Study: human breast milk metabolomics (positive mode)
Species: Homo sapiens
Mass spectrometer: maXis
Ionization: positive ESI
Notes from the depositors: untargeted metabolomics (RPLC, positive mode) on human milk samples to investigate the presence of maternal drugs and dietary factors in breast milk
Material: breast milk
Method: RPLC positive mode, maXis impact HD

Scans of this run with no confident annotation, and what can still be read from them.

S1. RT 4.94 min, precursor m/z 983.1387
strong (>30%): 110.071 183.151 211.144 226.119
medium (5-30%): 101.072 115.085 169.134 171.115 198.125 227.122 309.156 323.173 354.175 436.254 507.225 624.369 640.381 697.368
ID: Small ions: 101.072 C4H9N2O+. Formula: undetermined. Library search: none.

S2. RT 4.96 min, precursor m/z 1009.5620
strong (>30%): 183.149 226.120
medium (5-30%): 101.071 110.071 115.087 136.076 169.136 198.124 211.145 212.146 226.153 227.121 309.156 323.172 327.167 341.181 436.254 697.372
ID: Small ions: 169.136 C9H17N2O+, 115.087 C5H11N2O+, 101.071 C4H9N2O+. Formula: undetermined. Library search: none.

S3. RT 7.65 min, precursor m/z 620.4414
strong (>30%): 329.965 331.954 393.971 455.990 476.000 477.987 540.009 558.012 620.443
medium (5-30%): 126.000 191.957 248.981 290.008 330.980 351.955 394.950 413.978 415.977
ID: Tentative composition C32H62NO10+. The call may need more than this one scan. Some main peaks are unassigned, so the spectrum may be mixed.

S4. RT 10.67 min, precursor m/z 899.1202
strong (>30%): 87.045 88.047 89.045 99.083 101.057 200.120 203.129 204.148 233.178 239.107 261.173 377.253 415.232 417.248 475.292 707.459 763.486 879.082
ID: Small ions: 87.045 C4H7O2+. Formula: undetermined. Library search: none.
